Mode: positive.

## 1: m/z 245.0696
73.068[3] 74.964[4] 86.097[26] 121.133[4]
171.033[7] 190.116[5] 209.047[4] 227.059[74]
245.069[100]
Reads as metal adduct ion. A better scan would help confirm this. RT 3.2 min.

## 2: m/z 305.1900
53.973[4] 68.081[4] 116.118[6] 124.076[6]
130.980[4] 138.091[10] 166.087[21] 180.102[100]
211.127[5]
Small ions: 116.118 C5H14N3+. RT 3.3 min.

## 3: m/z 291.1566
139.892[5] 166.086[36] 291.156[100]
Best ion formula, uncertain: C15H24NaO4+. A better scan would help confirm this. RT 3.1 min.

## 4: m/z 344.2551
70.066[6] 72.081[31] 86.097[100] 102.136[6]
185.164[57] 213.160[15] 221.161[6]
Tentatively Val-Leu-Ile, CCC(C)C(NC(=O)C(CC(C)C)NC(=O)C(N)C(C)C)C(=O)O or a related isomer (C17H33N3O4, [M+H]+). RT 2.9 min.
Peak assignments: m/z 213.160 C11H21N2O2+; m/z 185.164 C10H21N2O+; m/z 86.097 C5H12N+; m/z 72.081 C4H10N+; m/z 70.066 C4H8N+
Ranked candidates for C17H33N3O4 [M+H]+: 6% Val-Ile-Ile, CCC(C)C(NC(=O)C(NC(=O)C(N)C(C)C)C(C)CC)C(=O)O; 4% Val-Ile-Leu, CCC(C)C(NC(=O)C(N)C(C)C)C(=O)NC(CC(C)C)C(=O)O; 3% Val-Leu-Ile, CCC(C)C(NC(=O)C(CC(C)C)NC(=O)C(N)C(C)C)C(=O)O; 87% something else

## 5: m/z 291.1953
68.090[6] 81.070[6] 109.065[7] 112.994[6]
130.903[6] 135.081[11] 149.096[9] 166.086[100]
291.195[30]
Best ion formula, uncertain: C18H27O3+. Much of the strong signal is not assigned to this ion. RT 3.1 min.

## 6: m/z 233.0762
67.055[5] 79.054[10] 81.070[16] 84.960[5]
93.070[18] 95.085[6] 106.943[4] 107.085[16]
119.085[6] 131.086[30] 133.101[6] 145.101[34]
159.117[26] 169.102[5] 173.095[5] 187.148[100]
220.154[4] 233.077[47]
Small ions: 133.101 C10H13+, 131.086 C10H11+, 119.085 C9H11+, 107.085 C8H11+, 93.070 C7H9+, 81.070 C6H9+, 79.054 C6H7+. RT 3.3 min.

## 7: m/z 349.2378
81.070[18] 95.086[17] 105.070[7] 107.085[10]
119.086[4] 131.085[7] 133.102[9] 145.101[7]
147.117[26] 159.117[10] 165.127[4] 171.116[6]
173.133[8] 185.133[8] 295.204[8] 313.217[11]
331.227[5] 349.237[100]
Tentatively Alfadolone, CC12CC(=O)C3C(CCC4CC(O)CCC43C)C1CCC2C(=O)CO or a related isomer (C21H32O4, [M+H]+). RT 3.3 min.
Peak assignments: m/z 349.237 precursor; m/z 331.227 C21H31O3+; m/z 313.217 C21H29O2+; m/z 185.133 C14H17+; m/z 173.133 C13H17+; m/z 171.116 C13H15+; m/z 165.127 C11H17O+; m/z 159.117 C12H15+; m/z 147.117 C11H15+; m/z 145.101 C11H13+; m/z 133.102 C10H13+; m/z 131.085 C10H11+; m/z 119.086 C9H11+; m/z 107.085 C8H11+; m/z 105.070 C8H9+; m/z 95.086 C7H11+; m/z 81.070 C6H9+
Ranked candidates for C21H32O4 [M+H]+: 44% Alfadolone, CC12CC(=O)C3C(CCC4CC(O)CCC43C)C1CCC2C(=O)CO; 20% CC(=O)C1(O)CCC2C3CCC4CC(O)CCC4(C)C3C(=O)CC21C; 7% CC(=O)C1CCC2C3CCC4CC(O)C(O)CC4(C)C3C(=O)CC12C; 29% something else

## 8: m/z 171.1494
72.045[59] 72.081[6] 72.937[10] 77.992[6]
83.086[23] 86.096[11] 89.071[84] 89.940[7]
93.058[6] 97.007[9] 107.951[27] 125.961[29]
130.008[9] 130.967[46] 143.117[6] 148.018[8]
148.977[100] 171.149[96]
Best ion formula, uncertain: C9H19N2O+. RT 2.9 min.

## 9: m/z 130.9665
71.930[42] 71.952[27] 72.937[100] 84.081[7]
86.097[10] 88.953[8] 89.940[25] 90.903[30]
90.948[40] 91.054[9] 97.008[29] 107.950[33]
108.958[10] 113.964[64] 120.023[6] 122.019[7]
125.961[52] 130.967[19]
Reads as inorganic or metal-containing ion. RT 3.3 min.

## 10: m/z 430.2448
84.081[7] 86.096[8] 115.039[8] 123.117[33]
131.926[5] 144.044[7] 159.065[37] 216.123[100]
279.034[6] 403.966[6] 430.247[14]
Likely COC(=O)CCC(=O)OCCN1C(C)(C)CC(OC(=O)CCC(=O)OC)CC1(C)C (C21H35NO8, [M+H]+). RT 3.1 min.
Peak assignments: m/z 430.247 precursor; m/z 216.123 C10H18NO4+; m/z 159.065 C7H11O4+ from *CCOC(=O)CCC(=O)OC; m/z 144.044 C9H6NO+; m/z 123.117 C9H15+; m/z 115.039 C5H7O3+ from *C(=O)CCC(=O)OC; m/z 86.096 C5H12N+; m/z 84.081 C5H10N+ tetrahydropyridinium (piperidine type)
Ranked candidates for C21H35NO8 [M+H]+: 75% COC(=O)CCC(=O)OCCN1C(C)(C)CC(OC(=O)CCC(=O)OC)CC1(C)C; 25% something else

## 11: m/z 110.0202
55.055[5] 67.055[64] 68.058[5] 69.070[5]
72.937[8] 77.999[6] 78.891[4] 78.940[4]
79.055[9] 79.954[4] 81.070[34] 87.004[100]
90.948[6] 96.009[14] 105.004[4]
Likely magnesium adduct ion: MgC2H4N3O+. A better scan would help confirm this. RT 3.2 min.

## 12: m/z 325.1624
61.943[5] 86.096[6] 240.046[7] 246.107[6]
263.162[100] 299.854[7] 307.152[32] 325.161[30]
Best ion formula, uncertain: C15H26NaO6+. RT 2.9 min.
Peak assignments: m/z 325.161 precursor; m/z 307.152 C15H24NaO5+; m/z 263.162 C14H24NaO3+

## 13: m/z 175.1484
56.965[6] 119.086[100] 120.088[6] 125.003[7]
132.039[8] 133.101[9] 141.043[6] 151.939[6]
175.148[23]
Best ion formula, uncertain: C13H19+. RT 3.0 min.
Peak assignments: m/z 175.148 precursor; m/z 133.101 C10H13+; m/z 119.086 C9H11+

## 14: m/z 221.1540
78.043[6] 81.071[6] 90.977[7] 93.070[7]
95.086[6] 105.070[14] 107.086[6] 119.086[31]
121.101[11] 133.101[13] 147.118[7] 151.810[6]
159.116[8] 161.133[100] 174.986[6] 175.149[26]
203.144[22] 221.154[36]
Ion C14H21O2+, likely [M+H]+ of C14H20O2; structure open. RT 3.0 min.
Peak assignments: m/z 221.154 precursor; m/z 203.144 C14H19O+; m/z 175.149 C13H19+; m/z 161.133 C12H17+; m/z 159.116 C12H15+; m/z 147.118 C11H15+; m/z 133.101 C10H13+; m/z 121.101 C9H13+; m/z 119.086 C9H11+; m/z 107.086 C8H11+; m/z 105.070 C8H9+; m/z 95.086 C7H11+; m/z 93.070 C7H9+; m/z 81.071 C6H9+

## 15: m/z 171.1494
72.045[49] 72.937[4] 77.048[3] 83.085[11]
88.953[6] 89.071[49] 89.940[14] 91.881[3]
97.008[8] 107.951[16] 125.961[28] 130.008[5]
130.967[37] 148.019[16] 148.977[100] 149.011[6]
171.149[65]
Best ion formula, uncertain: C9H19N2O+. Much of the strong signal is not assigned to this ion. RT 3.3 min.

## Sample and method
Organism or sample type: Rattus
Acquired on: Q Exactive
Preparation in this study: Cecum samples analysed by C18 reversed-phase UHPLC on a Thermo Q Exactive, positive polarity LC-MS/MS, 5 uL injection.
Material: cecum
Method: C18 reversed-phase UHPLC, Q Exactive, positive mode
Project: SEED - Rat Cecum
Keywords: SEED, CMI, rat, cecum
Repository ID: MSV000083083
